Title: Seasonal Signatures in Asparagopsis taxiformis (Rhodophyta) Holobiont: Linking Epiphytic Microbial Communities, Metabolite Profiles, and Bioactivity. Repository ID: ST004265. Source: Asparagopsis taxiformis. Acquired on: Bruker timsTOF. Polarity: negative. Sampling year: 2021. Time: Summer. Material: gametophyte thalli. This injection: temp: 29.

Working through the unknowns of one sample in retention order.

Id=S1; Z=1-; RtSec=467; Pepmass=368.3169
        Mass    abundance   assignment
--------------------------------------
     130.087          100  C6H12NO2-
     131.089            5
     238.224            3
     307.303            9
     324.325           15
     351.293           10
     368.316           45  precursor
C22H42NO3-; most likely C22H43NO3 as [M-H]-. No structure assigned. A better scan would help confirm this.
Possible structures for C22H43NO3 [M-H]- (probability): Leu-C16:0, CCCCCCCCCCCCCCCC(=O)NC(CC(C)C)C(=O)O (0.19); N-Palmitoyl isoleucine, CCCCCCCCCCCCCCCC(=O)NC(C(=O)O)C(C)CC (0.08); 6-(hexadecanoylamino)hexanoic acid, CCCCCCCCCCCCCCCC(=O)NCCCCCC(=O)O (0.05); not listed (0.68)

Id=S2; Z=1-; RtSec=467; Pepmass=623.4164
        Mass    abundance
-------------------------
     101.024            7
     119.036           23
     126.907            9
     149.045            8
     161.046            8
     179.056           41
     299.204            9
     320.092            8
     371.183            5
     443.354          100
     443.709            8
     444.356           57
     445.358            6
Mass differences fit C6H12O6 to 443.354.

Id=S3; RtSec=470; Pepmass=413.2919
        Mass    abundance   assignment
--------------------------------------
     157.052           78    C7H9O4-
     211.164           27
     255.234          100 C16H31O2- loss of C7H10O4
     309.276           25
Composition C23H41O6-; not identified further. A better scan would help confirm this.

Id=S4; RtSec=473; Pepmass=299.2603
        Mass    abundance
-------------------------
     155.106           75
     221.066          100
Composition C18H35O3-; not identified further. A better scan would help confirm this. The spectrum may be mixed.

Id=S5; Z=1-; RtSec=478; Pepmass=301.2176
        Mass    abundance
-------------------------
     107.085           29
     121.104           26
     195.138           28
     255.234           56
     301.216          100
Composition C20H29O2-; not identified further. A better scan would help confirm this.

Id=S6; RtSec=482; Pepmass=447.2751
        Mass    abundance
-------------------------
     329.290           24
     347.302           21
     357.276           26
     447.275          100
Best ion formula, uncertain: C26H39O6-. A better scan would help confirm this.

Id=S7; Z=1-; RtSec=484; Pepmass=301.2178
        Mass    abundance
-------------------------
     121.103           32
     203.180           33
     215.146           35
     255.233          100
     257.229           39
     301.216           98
Composition C20H29O2-; not identified further. A better scan would help confirm this.

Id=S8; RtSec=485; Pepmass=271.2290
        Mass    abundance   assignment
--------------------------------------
     225.222          100 C15H29O- loss of CH2O2
     226.223           18
     227.201           34 C14H27O2- loss of C2H4O
     271.228           42  precursor
Best ion formula, uncertain: C16H31O3-. Likely class: Fatty Acyls.

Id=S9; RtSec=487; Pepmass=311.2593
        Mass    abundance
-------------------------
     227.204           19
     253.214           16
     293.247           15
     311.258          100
Composition C19H35O3-; not identified further. A better scan would help confirm this.

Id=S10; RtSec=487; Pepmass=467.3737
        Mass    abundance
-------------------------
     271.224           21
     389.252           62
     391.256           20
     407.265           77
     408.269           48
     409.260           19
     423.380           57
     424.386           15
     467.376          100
Best ion formula, uncertain: C28H51O5-. Some main peaks are unassigned, so the spectrum may be mixed.

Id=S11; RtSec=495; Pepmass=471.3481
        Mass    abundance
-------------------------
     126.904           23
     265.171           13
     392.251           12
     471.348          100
Composition C30H47O4-; not identified further. A better scan would help confirm this.

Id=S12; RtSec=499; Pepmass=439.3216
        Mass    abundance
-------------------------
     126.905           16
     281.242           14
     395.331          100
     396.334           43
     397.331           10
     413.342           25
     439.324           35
C29H43O3-; most likely C29H44O3 as [M-H]-. No structure assigned.

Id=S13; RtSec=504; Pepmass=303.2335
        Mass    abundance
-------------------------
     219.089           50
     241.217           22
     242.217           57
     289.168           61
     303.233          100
Best ion formula, uncertain: C20H31O2-. Some main peaks are unassigned, so the spectrum may be mixed.

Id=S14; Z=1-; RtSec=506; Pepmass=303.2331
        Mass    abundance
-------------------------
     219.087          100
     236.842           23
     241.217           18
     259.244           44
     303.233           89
C20H31O2-; most likely C20H32O2 as [M-H]-. No structure assigned.

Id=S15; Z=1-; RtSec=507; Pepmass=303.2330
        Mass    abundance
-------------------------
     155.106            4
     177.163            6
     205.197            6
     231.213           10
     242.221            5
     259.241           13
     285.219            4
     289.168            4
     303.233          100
Best ion formula, uncertain: C20H31O2-. A better scan would help confirm this.

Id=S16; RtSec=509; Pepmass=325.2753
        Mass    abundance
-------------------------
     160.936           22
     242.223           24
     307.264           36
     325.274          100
Composition C20H37O3-; not identified further. A better scan would help confirm this.

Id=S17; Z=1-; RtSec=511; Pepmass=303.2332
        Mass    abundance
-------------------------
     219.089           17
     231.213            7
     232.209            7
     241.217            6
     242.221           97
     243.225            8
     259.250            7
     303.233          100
Best ion formula, uncertain: C20H31O2-. A better scan would help confirm this. Some main peaks are unassigned, so the spectrum may be mixed.

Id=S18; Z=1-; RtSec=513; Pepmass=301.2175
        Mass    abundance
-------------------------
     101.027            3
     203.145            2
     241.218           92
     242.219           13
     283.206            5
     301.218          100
C20H29O2-; most likely C20H30O2 as [M-H]-. No structure assigned.

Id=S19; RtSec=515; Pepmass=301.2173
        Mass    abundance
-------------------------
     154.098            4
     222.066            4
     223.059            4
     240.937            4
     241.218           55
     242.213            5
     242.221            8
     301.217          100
Best ion formula, uncertain: C20H29O2-. A better scan would help confirm this.

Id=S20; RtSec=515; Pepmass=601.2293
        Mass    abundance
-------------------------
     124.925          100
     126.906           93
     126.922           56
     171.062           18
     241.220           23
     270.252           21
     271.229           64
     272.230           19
Best ion formula, uncertain: C29H36F3O10-. Another ion of the same compound would help confirm this. Some main peaks are unassigned, so the spectrum may be mixed.

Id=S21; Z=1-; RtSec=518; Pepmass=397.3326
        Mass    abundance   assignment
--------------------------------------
     335.331           30 C23H43O- loss of CH2O3
     336.334            5
     379.322           46 C24H43O3- loss of H2O
     380.324            7
     397.333          100  precursor
C24H45O4-; most likely C24H46O4 as [M-H]-. No structure assigned. Likely class: Fatty Acyls.
Possible structures for C24H46O4 [M-H]- (probability): Tetracosanedioic acid, O=C(O)CCCCCCCCCCCCCCCCCCCCCCC(=O)O (0.16); 10,13-dimethyldocosanedioic acid, CC(CCCCCCCCC(=O)O)CCC(C)CCCCCCCCC(=O)O (0.05); not listed (0.79)

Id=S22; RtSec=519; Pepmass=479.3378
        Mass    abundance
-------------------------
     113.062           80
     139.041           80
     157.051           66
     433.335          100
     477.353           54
Best ion formula, uncertain: C28H47O6-. A better scan would help confirm this.
